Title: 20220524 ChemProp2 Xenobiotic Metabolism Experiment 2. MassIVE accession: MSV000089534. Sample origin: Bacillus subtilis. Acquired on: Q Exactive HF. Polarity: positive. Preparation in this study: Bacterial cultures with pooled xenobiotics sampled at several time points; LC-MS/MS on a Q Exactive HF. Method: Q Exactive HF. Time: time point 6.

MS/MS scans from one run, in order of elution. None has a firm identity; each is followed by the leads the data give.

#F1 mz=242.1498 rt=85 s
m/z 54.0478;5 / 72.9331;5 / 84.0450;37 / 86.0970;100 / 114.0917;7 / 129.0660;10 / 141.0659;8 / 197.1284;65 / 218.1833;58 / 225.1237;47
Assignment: Tentatively CC(C)CC1NC(=O)C(CCC(N)=O)NC1=O or a related isomer (C11H19N3O3, [M+H]+). Likely class: Carboxylic acids and derivatives.
Fragment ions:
  84.0450 C4H6NO+
  86.0970 C5H12N+
  114.0917 C6H12NO+
  129.0660 C5H9N2O2+
  141.0659 C6H9N2O2+
  197.1284 C10H17N2O2+ loss of CH3NO
  225.1237 C11H17N2O3+ loss of NH3
Possible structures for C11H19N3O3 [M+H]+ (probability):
  CC(C)CC1NC(=O)C(CCC(N)=O)NC1=O 0.61
  3-(5-butan-2-yl-3,6-dioxopiperazin-2-yl)propanamide, CCC(C)C1NC(=O)C(CCC(N)=O)NC1=O (in silico) 0.03
  none of these 0.36

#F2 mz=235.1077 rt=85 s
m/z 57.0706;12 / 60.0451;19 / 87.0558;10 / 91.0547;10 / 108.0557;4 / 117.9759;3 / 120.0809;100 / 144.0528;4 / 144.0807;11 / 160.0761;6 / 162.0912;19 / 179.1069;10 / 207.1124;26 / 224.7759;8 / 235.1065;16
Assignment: Tentatively CYCLO(-PHE-SER), O=C1NC(Cc2ccccc2)C(=O)NC1CO or a related isomer (C12H14N2O3, [M+H]+). Likely class: Carboxylic acids and derivatives.
Fragment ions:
  57.0706 C4H9+
  60.0451 C2H6NO+
  87.0558 C3H7N2O+
  91.0547 C7H7+
  120.0809 C8H10N+
  144.0807 C10H10N+ loss of C2H5NO3
  160.0761 C10H10NO+ loss of C2H5NO2
  162.0912 C10H12NO+ loss of C2H3NO2
  179.1069 C11H15O2+ loss of CN2O
  207.1124 C11H15N2O2+ loss of CO
  235.1065 C12H15N2O3+ precursor
Possible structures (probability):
  CYCLO(-PHE-SER), O=C1NC(Cc2ccccc2)C(=O)NC1CO as [M+H]+ 0.60
  Ser-phe, NC(CO)C(=O)NC(Cc1ccccc1)C(=O)O as [M+H-H2O]+ 0.06
  none of these 0.34

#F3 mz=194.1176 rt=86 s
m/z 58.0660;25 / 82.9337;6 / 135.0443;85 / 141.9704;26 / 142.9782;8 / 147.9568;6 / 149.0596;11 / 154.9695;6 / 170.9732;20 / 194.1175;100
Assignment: Ion C11H16NO2+, likely [M+H]+ of C11H15NO2; structure open. A better scan would help confirm this.
Fragment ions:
  58.0660 C3H8N+
  135.0443 C8H7O2+ loss of C3H9N
  149.0596 C9H9O2+ loss of C2H7N
  194.1175 C11H16NO2+ precursor

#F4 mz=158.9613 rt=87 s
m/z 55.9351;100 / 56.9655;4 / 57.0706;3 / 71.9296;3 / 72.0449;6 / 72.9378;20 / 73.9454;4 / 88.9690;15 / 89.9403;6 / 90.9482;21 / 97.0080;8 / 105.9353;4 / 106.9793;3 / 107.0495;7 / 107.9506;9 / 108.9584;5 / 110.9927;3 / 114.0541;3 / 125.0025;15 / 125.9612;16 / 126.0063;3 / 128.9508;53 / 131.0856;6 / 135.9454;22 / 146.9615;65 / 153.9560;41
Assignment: Reads as inorganic or metal-containing ion.

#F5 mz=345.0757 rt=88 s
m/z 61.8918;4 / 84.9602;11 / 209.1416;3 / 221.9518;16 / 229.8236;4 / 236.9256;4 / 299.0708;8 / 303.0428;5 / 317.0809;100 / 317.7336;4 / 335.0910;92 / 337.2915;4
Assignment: Tentative composition C21H13O5+. Much of the strong signal is not assigned to this ion.

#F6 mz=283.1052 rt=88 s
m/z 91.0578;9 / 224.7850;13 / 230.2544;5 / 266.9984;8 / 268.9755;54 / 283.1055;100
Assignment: Composition C14H16N2NaO3+; not identified further. This ion alone may not settle the call.

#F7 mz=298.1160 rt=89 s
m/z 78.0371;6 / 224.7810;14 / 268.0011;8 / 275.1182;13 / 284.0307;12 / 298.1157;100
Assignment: Composition C14H17N3NaO3+; not identified further. This ion alone may not settle the call.

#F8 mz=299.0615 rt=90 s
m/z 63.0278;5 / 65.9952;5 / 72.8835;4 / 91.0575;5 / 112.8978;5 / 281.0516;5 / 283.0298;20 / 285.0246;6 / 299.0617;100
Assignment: Reads as metal adduct ion. A better scan would help confirm this.

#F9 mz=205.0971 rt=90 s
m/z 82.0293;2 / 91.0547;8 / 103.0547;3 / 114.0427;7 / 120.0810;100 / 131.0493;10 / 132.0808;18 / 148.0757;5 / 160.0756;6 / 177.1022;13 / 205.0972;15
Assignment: Tentatively O=C1CNC(=O)C(Cc2ccccc2)N1 or a related isomer (C11H12N2O2, [M+H]+). Likely class: Carboxylic acids and derivatives.
Fragment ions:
  91.0547 C7H7+
  120.0810 C8H10N+ loss of C3H3NO2
  131.0493 C9H7O+ loss of C2H6N2O
  132.0808 C9H10N+ loss of C2H3NO2
  148.0757 C9H10NO+ loss of C2H3NO
  160.0756 C10H10NO+ loss of CH3NO
  177.1022 C10H13N2O+ loss of CO
  205.0972 C11H13N2O2+ precursor
Possible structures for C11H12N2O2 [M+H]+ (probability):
  O=C1CNC(=O)C(Cc2ccccc2)N1 0.58
  none of these 0.42

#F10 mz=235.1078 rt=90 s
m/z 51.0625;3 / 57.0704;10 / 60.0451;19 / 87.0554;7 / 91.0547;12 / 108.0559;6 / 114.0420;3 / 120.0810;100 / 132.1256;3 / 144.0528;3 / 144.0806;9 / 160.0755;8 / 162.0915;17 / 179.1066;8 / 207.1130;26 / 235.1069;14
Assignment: Tentatively CYCLO(-PHE-SER), O=C1NC(Cc2ccccc2)C(=O)NC1CO or a related isomer (C12H14N2O3, [M+H]+). Likely class: Carboxylic acids and derivatives.
Fragment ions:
  57.0704 C4H9+
  60.0451 C2H6NO+
  87.0554 C3H7N2O+
  91.0547 C7H7+
  120.0810 C8H10N+
  144.0806 C10H10N+ loss of C2H5NO3
  160.0755 C10H10NO+ loss of C2H5NO2
  162.0915 C10H12NO+ loss of C2H3NO2
  179.1066 C11H15O2+ loss of CN2O
  207.1130 C11H15N2O2+ loss of CO
  235.1069 C12H15N2O3+ precursor
Possible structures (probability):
  CYCLO(-PHE-SER), O=C1NC(Cc2ccccc2)C(=O)NC1CO as [M+H]+ 0.61
  Ser-phe, NC(CO)C(=O)NC(Cc1ccccc1)C(=O)O as [M+H-H2O]+ 0.06
  none of these 0.33

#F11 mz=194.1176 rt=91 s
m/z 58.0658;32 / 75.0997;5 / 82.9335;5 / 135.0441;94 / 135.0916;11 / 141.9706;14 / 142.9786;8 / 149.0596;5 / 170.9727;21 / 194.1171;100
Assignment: Ion C11H16NO2+, likely [M+H]+ of C11H15NO2; structure open. A better scan would help confirm this.
Fragment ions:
  58.0658 C3H8N+
  135.0441 C8H7O2+ loss of C3H9N
  149.0596 C9H9O2+ loss of C2H7N
  194.1171 C11H16NO2+ precursor

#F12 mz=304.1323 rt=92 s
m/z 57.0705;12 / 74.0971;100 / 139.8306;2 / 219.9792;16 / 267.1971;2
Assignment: Tentative composition C12H22N3O4S+.
Fragment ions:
  57.0705 C4H9+
  74.0971 C4H12N+
Possible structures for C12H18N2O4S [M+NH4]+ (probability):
  4-Hydroxytolbutamide, CCCCNC(=O)NS(=O)(=O)c1ccc(CO)cc1 0.26
  none of these 0.74

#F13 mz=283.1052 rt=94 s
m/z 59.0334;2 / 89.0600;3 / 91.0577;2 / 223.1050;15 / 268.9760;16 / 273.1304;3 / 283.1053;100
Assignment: Composition C14H16N2NaO3+; not identified further. This ion alone may not settle the call.

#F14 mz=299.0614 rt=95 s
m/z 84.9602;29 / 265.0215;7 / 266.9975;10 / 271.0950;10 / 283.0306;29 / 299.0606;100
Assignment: Reads as metal adduct ion. A better scan would help confirm this.

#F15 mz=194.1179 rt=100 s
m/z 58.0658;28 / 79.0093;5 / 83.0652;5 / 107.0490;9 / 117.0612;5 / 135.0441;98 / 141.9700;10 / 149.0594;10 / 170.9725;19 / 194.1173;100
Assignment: [M]+ of C11H16NO2; best candidate, uncertain: (4-carboxyphenyl)methyl-trimethylazanium, C[N+](C)(C)Cc1ccc(C(=O)O)cc1.
Fragment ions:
  58.0658 C3H8N+
  107.0490 C7H7O+ loss of C4H9NO
  135.0441 C8H7O2+ loss of C3H9N
  149.0594 C9H9O2+ loss of C2H7N
  194.1173 C11H16NO2+ precursor
Possible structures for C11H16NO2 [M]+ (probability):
  (4-carboxyphenyl)methyl-trimethylazanium, C[N+](C)(C)Cc1ccc(C(=O)O)cc1 0.55
  (3-carboxyphenyl)methyl-trimethylazanium, C[N+](C)(C)Cc1cccc(C(=O)O)c1 0.06
  none of these 0.39
